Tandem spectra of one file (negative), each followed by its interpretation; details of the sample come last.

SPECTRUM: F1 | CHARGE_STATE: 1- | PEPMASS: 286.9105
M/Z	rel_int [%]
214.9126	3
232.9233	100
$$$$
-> Reads as metal adduct ion. Elutes at 73 s. Collision energy 30.

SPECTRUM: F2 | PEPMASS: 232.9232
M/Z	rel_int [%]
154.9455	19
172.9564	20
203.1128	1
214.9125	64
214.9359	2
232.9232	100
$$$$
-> Reads as inorganic or metal-containing ion. Elutes at 69 s. Collision energy 30.

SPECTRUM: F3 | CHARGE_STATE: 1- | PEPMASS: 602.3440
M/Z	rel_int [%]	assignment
78.9574	5
201.2562	5
224.0676	8	C7H15NO5P-
303.2318	100	C20H31O2-
314.1496	6
528.3062	70	C27H47NO7P- (C3H6O2 lost)
$$$$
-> Likely the lipid LPC 20:4 (C28H50NO7P, [M+CH3COO]-). Elutes at 72 s. Collision energy 30.

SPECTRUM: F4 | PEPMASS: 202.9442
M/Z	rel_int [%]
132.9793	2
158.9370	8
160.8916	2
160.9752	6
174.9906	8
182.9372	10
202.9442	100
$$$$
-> Reads as inorganic or metal-containing ion. Elutes at 72 s. Collision energy 30.

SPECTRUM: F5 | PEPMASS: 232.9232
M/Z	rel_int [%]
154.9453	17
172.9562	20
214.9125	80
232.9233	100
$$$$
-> Reads as inorganic or metal-containing ion. Elutes at 72 s. Collision energy 30.

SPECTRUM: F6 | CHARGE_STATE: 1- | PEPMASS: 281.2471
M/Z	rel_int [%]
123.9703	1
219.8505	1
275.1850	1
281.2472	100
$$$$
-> Best ion formula, uncertain: C18H33O2-. A better scan would help confirm this. Elutes at 72 s. Collision energy 30.

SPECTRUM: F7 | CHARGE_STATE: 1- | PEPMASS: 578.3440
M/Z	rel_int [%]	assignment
78.9574	3
197.9146	5
224.0676	8	C7H15NO5P-
279.2315	100	C18H31O2-
504.3074	44	C25H47NO7P- (C3H6O2 lost)
$$$$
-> Likely the lipid LPC 18:2 (C26H50NO7P, [M+CH3COO]-). Elutes at 73 s. Collision energy 30.

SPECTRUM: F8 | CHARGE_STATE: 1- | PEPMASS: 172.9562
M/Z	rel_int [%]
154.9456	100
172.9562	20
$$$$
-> Reads as inorganic or metal-containing ion. Elutes at 69 s. Collision energy 30.

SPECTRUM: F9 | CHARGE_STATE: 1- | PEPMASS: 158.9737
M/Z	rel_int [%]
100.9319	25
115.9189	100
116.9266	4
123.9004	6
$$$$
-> Reads as inorganic or metal-containing ion. Elutes at 73 s. Collision energy 30.

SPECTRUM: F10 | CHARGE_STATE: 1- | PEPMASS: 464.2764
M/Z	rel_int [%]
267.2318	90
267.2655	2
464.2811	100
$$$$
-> Candidate ion formulas, none certain: C22H43NO7P- 0.64. Top candidate: [M-H]- of C22H44NO7P. Elutes at 71 s. Collision energy 30.

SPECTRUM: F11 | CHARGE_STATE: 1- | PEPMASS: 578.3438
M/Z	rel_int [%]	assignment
78.9576	4
224.0680	8	C7H15NO5P-
242.0784	2
279.2314	100	C18H31O2-
504.3075	48	C25H47NO7P- (C3H6O2 lost)
$$$$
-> Likely the lipid LPC 18:2 (C26H50NO7P, [M+CH3COO]-). Elutes at 70 s. Collision energy 30.

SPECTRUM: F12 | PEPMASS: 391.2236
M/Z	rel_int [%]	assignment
152.9938	13
255.2317	100	C16H31O2-
304.2011	3
391.2275	10	C19H36O6P- precursor
$$$$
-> Likely formula C19H37O6P ([M-H]-, ion C19H36O6P-). Class: Glycerophospholipids. A better scan would help confirm this. The spectrum may be mixed. Elutes at 70 s. Collision energy 30.
Ranked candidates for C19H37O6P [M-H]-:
  0.24 CPA(16:0/0:0), CCCCCCCCCCCCCCCC(=O)OCC1COP(=O)(O)O1
  0.76 something else

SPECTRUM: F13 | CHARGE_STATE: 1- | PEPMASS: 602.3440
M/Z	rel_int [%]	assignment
78.9573	8
152.9940	3
168.0417	3
224.0678	17	C7H15NO5P-
242.0786	4	C7H17NO6P-
259.2425	8	C19H31-
303.2315	100	C20H31O2-
528.3069	82	C27H47NO7P- (C3H6O2 lost)
$$$$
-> Likely the lipid LPC 20:4 (C28H50NO7P, [M+CH3COO]-). Elutes at 69 s. Collision energy 30.

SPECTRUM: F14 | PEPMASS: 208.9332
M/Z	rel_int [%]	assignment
131.0792	19
154.9458	38
172.9562	100	C7H3Cl2O- (HCl lost)
184.1325	22
$$$$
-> Best ion formula, uncertain: C7H4Cl3O-. Elutes at 71 s. Collision energy 30.

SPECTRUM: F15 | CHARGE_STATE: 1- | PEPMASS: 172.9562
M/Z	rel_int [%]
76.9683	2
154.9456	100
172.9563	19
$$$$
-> Best ion formula, uncertain: C7H3Cl2O-. Possibly formed in the source. Elutes at 72 s. Collision energy 30.

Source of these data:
Source: Homo sapiens
Acquired on: Thermo Q Exactive Plus Orbitrap
Sample: method: CSH, negative mode; time: time point 12; material: jejunum lumen supernatant; factor: Time point 12
Dataset: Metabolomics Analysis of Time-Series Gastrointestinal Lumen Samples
